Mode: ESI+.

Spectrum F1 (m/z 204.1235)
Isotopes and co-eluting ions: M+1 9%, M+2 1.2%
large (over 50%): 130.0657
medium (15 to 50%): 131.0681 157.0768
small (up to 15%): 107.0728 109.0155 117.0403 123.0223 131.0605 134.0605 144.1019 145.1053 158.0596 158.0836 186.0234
Ion formula probably C9H18NO4+. This scan alone may not settle the call. Elutes at 0.9 min. CE 15.

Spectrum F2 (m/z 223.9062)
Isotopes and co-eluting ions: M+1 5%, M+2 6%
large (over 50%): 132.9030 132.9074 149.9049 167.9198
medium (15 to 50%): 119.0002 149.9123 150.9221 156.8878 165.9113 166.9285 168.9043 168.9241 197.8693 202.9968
Reads as inorganic or metal-containing ion. This scan alone may not settle the call. Elutes at 0.2 min. CE 15.

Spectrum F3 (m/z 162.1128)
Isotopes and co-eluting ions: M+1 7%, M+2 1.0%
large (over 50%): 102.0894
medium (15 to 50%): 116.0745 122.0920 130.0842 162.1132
Ion formula C7H16NO3+; adduct and structure open. Much of the strong signal is not assigned to this ion. Elutes at 0.7 min. CE 15.

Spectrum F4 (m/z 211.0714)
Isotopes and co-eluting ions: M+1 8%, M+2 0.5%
large (over 50%): 165.0658 [C8H9N2O2+ (loss of CH2O2)]
medium (15 to 50%): 109.0524 150.0431 211.0723 [precursor]
small (up to 15%): 108.0445 [C6H6NO+ (loss of C3H5NO3)] 109.0771 [C6H9N2+ (loss of C3H2O4)] 122.0480 124.0883 125.0723 [C6H9N2O+ (loss of C3H2O3)] 136.9317 137.0694 138.0539 [C7H8NO2+ (loss of C2H3NO2)] 166.0205 166.0707
[M+H]+ of C9H10N2O4; best candidate, uncertain: 2-[(1-methyl-6-oxopyridine-3-carbonyl)amino]acetic acid, Cn1cc(C(=O)NCC(=O)O)ccc1=O. Class: Carboxylic acids and derivatives. Elutes at 0.9 min. CE 15.
Candidates for C9H10N2O4 [M+H]+, with the chance of each: 2-[(1-methyl-6-oxopyridine-3-carbonyl)amino]acetic acid, Cn1cc(C(=O)NCC(=O)O)ccc1=O: 60% | something else: 40%

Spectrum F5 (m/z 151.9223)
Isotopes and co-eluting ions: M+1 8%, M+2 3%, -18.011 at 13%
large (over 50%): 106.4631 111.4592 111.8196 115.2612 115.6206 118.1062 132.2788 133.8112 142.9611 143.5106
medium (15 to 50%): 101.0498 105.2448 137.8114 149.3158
Reads as inorganic or metal-containing ion. This scan alone may not settle the call. Elutes at 0.4 min. CE 15.

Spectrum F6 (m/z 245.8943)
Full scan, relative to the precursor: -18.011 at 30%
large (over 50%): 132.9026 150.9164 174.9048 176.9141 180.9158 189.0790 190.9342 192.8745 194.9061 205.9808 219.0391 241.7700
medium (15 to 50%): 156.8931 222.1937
Reads as inorganic or metal-containing ion. This scan alone may not settle the call. Elutes at 0.5 min. CE 15.

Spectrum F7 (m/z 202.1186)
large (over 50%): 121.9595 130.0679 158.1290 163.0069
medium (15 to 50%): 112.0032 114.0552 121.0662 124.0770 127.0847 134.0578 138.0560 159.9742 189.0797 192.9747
Neutral losses: CO2 to 158.1290. Fragments with one fitting formula: 124.0770 C7H10NO+, 114.0552 C5H8NO2+. Formula: undetermined. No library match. The spectrum may be mixed. Elutes at 1.1 min. CE 15.

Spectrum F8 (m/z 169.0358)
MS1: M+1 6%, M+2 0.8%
large (over 50%): 126.0303 [C4H4N3O2+ (loss of HNCO)] 141.0412 [C4H5N4O2+ (loss of CO)] 152.0093
medium (15 to 50%): 156.0665 169.0364 [precursor]
small (up to 15%): 100.0768 109.0742 109.8659 123.0306 [C4H3N4O+ (loss of CH2O2)] 124.0160 125.0708 142.0400 151.0275 153.0130
[M+H]+ of C5H4N4O3; best candidate, uncertain: Uric acid, O=c1[nH]c(=O)c2[nH]c(O)nc2[nH]1. Class: Imidazopyrimidines. Elutes at 0.9 min. CE 15.
Candidates for C5H4N4O3 [M+H]+, with the chance of each: Uric acid, O=c1[nH]c(=O)c2[nH]c(O)nc2[nH]1: 61% | 2,4-dihydro-1H-pyrazolo[4,3-d]pyrimidine-3,5,7-trione, O=c1[nH]c(=O)c2[nH][nH]c(=O)c2[nH]1: 4% | something else: 35%

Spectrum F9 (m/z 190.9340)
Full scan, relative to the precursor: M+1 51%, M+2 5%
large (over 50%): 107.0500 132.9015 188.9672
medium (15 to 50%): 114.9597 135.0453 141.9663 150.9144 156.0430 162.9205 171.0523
Reads as inorganic or metal-containing ion. This scan alone may not settle the call. Elutes at 0.4 min. CE 15.

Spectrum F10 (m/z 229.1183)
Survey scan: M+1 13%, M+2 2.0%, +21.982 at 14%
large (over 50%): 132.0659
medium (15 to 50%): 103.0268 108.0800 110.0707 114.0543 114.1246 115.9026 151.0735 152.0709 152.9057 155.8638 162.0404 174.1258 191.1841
Ion formula probably C10H17N2O4+. This scan alone may not settle the call. Much of the strong signal is not assigned to this ion. Elutes at 0.8 min. CE 15.

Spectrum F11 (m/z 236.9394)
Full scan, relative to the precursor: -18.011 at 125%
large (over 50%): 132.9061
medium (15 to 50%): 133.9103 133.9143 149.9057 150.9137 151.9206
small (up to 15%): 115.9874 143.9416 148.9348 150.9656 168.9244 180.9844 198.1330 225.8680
Reads as inorganic or metal-containing ion. This scan alone may not settle the call. Elutes at 0.1 min. CE 15.

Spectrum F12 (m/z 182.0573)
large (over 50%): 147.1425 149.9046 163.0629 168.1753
Ion formula probably C5H13NO4P+. Much of the strong signal is not assigned to this ion. The spectrum may be mixed. Elutes at 0.5 min. CE 15.

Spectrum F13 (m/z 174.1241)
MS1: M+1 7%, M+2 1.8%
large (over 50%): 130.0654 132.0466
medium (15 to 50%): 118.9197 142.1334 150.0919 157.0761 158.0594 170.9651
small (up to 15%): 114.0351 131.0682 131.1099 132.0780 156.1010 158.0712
Neutral losses: C3H6 to 132.0780. Formula: undetermined. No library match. Elutes at 0.9 min. CE 15.

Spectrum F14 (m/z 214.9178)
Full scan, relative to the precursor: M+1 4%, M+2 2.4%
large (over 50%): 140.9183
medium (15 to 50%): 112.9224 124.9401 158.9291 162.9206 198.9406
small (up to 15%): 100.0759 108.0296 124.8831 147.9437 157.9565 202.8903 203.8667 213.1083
Reads as inorganic or metal-containing ion. This scan alone may not settle the call. Elutes at 0.6 min. CE 15.

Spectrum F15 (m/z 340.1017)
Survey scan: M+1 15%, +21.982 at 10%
large (over 50%): 164.0712 [C9H10NO2+ (loss of C6H8O6)]
medium (15 to 50%): 146.0617 149.0470 164.0670
small (up to 15%): 119.0509 136.0770 [C8H10NO+] 137.0751 138.0550 [C7H8NO2+] 147.0458 149.9050 165.0736 166.0876 [C9H12NO2+ (loss of C6H6O6)] 222.0200 322.3142
C15H18NO8+; most likely C15H17NO8 as [M+H]+. No structure assigned. This scan alone may not settle the call. Elutes at 1.0 min. CE 15.

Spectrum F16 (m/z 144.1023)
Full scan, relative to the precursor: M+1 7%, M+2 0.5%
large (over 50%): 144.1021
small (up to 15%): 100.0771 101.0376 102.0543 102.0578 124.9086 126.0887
Ion formula probably C7H14NO2+. Elutes at 1.1 min. CE 15.

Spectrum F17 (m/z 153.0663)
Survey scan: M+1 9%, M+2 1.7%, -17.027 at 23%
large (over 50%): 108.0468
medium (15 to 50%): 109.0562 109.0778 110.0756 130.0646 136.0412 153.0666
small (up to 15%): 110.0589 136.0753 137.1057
C7H9N2O2+; most likely C7H8N2O2 as [M+H]+. No structure assigned. Much of the strong signal is not assigned to this ion. Elutes at 0.9 min. CE 15.

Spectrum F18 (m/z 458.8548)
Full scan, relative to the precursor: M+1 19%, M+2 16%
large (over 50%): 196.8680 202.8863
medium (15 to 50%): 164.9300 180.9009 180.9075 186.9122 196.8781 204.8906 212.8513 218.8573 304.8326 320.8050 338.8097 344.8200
Reads as inorganic or metal-containing ion. This scan alone may not settle the call. Elutes at 0.7 min. CE 15.

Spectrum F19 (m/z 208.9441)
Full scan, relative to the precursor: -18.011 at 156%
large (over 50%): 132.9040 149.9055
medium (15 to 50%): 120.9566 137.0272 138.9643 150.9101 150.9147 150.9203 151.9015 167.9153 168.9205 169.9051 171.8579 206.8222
Reads as inorganic or metal-containing ion. Elutes at 0.2 min. CE 15.

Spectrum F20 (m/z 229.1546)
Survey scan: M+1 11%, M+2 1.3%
large (over 50%): 142.0869 [C7H12NO2+ (loss of C4H9NO)] 229.1546 [precursor]
small (up to 15%): 109.0748 114.0560 [C5H8NO2+ (loss of C6H13NO)] 114.0910 [C6H12NO+ (loss of C5H9NO2)] 115.0543 126.0898 143.0896 144.1157 148.8147 149.0749 150.0549 170.0798 184.1066
[M]+ of C11H21N2O3; best candidate, uncertain: Tmap, CC(C(=O)N1CCCC1C(=O)[O-])[N+](C)(C)C. Elutes at 1.0 min. CE 15.
Candidates, with the chance of each: Tmap, CC(C(=O)N1CCCC1C(=O)[O-])[N+](C)(C)C as [M]+: 66% | C[N+](C)(C)CCC(=O)N1CCCC1C(=O)O as [M]+ (in silico): 3% | something else: 31%

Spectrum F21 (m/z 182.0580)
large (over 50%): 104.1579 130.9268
Ion formula probably C7H13KNO2+. This ion alone may not settle the call. Much of the strong signal is not assigned to this ion. The spectrum may be mixed. Elutes at 0.3 min. CE 15.

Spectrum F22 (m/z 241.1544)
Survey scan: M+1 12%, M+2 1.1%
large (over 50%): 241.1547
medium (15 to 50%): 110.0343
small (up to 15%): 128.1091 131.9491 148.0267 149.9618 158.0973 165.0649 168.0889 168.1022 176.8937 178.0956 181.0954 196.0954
Ion formula probably C12H21N2O3+. This scan alone may not settle the call. Elutes at 1.1 min. CE 15.

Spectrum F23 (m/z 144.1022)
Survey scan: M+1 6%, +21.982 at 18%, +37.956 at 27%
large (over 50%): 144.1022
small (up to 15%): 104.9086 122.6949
Ion formula probably C7H14NO2+. This scan alone may not settle the call. Elutes at 0.4 min. CE 15.

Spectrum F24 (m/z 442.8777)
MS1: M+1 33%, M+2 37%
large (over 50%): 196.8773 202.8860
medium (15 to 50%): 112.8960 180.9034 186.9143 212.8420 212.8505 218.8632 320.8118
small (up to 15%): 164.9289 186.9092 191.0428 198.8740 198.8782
Reads as inorganic or metal-containing ion. This scan alone may not settle the call. Elutes at 0.7 min. CE 15.

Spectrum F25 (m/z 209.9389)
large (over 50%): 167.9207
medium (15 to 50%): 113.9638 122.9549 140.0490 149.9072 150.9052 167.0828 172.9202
Reads as inorganic or metal-containing ion. This scan alone may not settle the call. The spectrum may be mixed. Elutes at 0.3 min. CE 15.

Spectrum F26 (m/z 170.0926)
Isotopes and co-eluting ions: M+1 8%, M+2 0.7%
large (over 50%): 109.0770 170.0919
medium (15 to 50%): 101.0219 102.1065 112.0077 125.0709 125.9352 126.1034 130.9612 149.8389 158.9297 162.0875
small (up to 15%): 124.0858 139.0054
C7H12N3O2+; most likely C7H11N3O2 as [M+H]+. No structure assigned. Elutes at 0.6 min. CE 15.

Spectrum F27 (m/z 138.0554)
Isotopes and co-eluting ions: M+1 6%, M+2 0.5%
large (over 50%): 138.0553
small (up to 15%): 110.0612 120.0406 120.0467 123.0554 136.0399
Ion formula C7H8NO2+; adduct and structure open. Elutes at 0.7 min. CE 15.

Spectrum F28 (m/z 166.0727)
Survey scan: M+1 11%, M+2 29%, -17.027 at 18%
large (over 50%): 110.0350 [C4H4N3O+ (loss of C2H4N2)] 149.0461 [C6H5N4O+ (loss of NH3)]
medium (15 to 50%): 123.0565 124.0499 [C5H6N3O+ (loss of CH2N2)] 137.0693 166.0732 [precursor]
small (up to 15%): 120.0802 122.0599 124.0463 135.0301 [C5H3N4O+ (loss of CH5N)] 139.0569 151.0655 152.0734 152.1067
C6H8N5O+; most likely C6H7N5O as [M+H]+. No structure assigned. Elutes at 1.1 min. CE 15.
Candidates for C6H7N5O [M+H]+, with the chance of each: 1-Methylguanine, Cn1c(N)nc2nc[nH]c2c1=O: 34% | 2-amino-4a,7-dihydro-3H-pteridin-4-one, NC1=NC2=NCC=NC2C(=O)N1: 5% | O6-MeG, COc1nc(N)nc2nc[nH]c12: 5% | 7-MeG, Cn1cnc2nc(N)nc(O)c21: 5% | something else: 51%

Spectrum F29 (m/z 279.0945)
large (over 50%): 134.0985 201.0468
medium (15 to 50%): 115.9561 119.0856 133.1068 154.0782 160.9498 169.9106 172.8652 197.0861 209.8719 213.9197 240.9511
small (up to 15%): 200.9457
[M+H]+ of C18H15OP; best candidate, uncertain: Triphenylphosphine oxide, O=P(c1ccccc1)(c1ccccc1)c1ccccc1. Much of the strong signal is not assigned to this ion. The spectrum may be mixed. Elutes at 0.4 min. CE 15.

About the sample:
Mass spectrometer: Waters SYNAPT G2-S
